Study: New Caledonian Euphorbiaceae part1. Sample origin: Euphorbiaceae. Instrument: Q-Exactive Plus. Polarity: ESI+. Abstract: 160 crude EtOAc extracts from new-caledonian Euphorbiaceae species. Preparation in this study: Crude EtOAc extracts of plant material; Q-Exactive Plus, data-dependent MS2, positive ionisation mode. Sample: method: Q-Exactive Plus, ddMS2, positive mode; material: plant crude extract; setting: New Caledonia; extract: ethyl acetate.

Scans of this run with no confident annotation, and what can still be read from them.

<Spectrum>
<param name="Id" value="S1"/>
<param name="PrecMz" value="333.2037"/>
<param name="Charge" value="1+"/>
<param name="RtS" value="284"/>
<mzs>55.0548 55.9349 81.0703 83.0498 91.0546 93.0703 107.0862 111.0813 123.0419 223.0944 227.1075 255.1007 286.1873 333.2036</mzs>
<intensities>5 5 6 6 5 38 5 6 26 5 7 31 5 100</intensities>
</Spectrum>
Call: Fragments with one fitting formula: 111.0813 C7H11O+, 107.0862 C8H11+, 93.0703 C7H9+, 91.0546 C7H7+, 83.0498 C5H7O+, 81.0703 C6H9+, 55.0548 C4H7+.

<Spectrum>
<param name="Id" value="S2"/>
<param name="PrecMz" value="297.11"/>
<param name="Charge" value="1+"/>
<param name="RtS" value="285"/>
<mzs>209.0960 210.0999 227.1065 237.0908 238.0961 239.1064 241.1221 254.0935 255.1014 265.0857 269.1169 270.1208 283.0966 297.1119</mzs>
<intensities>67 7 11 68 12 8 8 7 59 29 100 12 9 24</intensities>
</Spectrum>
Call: Unknown.

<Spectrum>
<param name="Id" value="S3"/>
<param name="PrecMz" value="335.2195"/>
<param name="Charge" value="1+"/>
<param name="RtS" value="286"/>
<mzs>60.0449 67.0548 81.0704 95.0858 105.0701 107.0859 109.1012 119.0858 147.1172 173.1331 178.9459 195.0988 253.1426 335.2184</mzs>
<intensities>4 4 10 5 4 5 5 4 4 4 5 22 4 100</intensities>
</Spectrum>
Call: Fragments with one fitting formula: 119.0858 C9H11+, 109.1012 C8H13+, 107.0859 C8H11+, 105.0701 C8H9+, 95.0858 C7H11+, 81.0704 C6H9+, 67.0548 C5H7+, 60.0449 C2H6NO+.

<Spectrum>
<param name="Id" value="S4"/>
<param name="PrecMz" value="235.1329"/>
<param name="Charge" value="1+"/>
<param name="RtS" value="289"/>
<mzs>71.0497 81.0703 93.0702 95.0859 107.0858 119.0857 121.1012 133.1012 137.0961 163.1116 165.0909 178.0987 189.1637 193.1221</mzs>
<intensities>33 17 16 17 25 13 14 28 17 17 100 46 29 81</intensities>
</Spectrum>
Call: Fragments with one fitting formula: 133.1012 C10H13+, 121.1012 C9H13+, 119.0857 C9H11+, 107.0858 C8H11+, 95.0859 C7H11+, 93.0702 C7H9+, 81.0703 C6H9+, 71.0497 C4H7O+.

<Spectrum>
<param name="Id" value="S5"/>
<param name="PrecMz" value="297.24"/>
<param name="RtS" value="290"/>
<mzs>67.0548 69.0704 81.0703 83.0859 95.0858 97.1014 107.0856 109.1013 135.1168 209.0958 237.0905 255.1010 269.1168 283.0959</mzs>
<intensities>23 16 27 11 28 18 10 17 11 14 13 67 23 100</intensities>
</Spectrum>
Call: Fragments with one fitting formula: 97.1014 C7H13+, 95.0858 C7H11+, 83.0859 C6H11+, 81.0703 C6H9+, 69.0704 C5H9+, 67.0548 C5H7+.

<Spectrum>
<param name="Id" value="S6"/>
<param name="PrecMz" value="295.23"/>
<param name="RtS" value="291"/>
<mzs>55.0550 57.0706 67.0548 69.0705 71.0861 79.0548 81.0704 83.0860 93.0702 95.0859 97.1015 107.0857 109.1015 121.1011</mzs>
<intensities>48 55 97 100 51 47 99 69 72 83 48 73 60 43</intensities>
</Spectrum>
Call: Fragments with one fitting formula: 95.0859 C7H11+, 93.0702 C7H9+, 83.0860 C6H11+, 81.0704 C6H9+, 79.0548 C6H7+, 71.0861 C5H11+, 69.0705 C5H9+, 67.0548 C5H7+, 57.0706 C4H9+, 55.0550 C4H7+.

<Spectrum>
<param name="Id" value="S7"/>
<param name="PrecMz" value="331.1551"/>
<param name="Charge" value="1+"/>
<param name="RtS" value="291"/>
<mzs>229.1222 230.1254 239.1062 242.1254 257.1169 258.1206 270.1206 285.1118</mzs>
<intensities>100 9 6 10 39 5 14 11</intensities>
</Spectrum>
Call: No annotation.

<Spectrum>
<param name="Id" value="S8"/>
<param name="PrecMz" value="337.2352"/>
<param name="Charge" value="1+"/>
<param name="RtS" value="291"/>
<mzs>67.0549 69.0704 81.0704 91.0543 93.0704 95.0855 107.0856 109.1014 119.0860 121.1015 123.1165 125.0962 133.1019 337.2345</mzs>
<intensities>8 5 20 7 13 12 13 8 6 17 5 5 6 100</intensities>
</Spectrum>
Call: Fragments with one fitting formula: 133.1019 C10H13+, 123.1165 C9H15+, 121.1015 C9H13+, 119.0860 C9H11+, 109.1014 C8H13+, 107.0856 C8H11+, 95.0855 C7H11+, 93.0704 C7H9+, 91.0543 C7H7+, 81.0704 C6H9+, 69.0704 C5H9+, 67.0549 C5H7+. Often a marker: 91.0543 (benzyl or tropylium); isomers are possible.
